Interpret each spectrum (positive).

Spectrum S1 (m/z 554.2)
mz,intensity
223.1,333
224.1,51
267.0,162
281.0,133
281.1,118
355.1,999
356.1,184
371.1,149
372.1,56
Likely siloxane background ion. tR 11.9 min.

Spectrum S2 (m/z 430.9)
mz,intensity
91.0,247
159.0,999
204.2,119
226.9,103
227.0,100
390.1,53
Likely salt cluster ion: C3H6O11S2F3Na4+. tR 16.5 min.

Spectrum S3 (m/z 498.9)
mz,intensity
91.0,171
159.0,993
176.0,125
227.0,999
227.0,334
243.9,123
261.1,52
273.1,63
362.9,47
Likely inorganic or metal-containing ion. tR 16.5 min.

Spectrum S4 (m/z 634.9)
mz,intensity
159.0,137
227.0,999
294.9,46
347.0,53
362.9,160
Likely inorganic or metal-containing ion. tR 16.5 min.

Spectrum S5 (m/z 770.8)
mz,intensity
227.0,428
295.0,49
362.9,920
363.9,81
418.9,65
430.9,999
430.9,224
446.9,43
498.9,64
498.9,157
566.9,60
Likely salt cluster ion: C11H7O18F6Na10+. tR 16.5 min.

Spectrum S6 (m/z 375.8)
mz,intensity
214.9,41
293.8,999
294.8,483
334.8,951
Likely inorganic or metal-containing ion. tR 16.6 min.

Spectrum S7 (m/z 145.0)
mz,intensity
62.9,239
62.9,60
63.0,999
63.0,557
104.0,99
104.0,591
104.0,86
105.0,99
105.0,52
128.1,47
Likely inorganic or metal-containing ion. tR 16.6 min.

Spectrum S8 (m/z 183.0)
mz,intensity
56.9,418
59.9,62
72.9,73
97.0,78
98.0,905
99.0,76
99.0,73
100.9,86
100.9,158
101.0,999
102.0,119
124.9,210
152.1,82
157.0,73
Likely inorganic or metal-containing ion. tR 16.6 min.

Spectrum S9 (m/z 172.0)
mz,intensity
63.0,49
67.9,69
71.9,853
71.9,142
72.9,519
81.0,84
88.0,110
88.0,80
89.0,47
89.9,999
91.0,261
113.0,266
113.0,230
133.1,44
Likely inorganic or metal-containing ion. tR 16.7 min.

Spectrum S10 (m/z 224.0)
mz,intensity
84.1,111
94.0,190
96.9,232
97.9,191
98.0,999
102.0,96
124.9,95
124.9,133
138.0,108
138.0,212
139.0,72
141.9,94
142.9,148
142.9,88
Likely inorganic or metal-containing ion. tR 16.8 min.

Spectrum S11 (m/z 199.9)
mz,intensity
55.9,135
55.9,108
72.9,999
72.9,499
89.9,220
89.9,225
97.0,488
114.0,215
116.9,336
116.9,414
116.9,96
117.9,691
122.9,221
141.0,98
Likely inorganic or metal-containing ion. tR 16.8 min.

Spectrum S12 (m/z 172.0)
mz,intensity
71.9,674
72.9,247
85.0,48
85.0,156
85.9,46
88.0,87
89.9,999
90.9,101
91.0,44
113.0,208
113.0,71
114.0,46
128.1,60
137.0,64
Likely inorganic or metal-containing ion. tR 17.6 min.

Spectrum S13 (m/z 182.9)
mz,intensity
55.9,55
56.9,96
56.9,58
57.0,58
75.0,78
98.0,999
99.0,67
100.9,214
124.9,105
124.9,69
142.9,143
Likely inorganic or metal-containing ion. tR 18.0 min.

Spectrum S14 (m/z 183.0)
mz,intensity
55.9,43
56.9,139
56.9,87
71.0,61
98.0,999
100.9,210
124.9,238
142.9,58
Likely inorganic or metal-containing ion. tR 18.9 min.

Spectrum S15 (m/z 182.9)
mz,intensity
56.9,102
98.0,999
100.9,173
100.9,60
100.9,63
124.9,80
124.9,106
Likely inorganic or metal-containing ion. tR 19.7 min.

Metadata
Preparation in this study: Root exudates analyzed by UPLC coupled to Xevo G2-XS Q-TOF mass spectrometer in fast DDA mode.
Run type: pooled QC
Dataset: CoverCrop RootExudates LCMS/MS DDA
Accession: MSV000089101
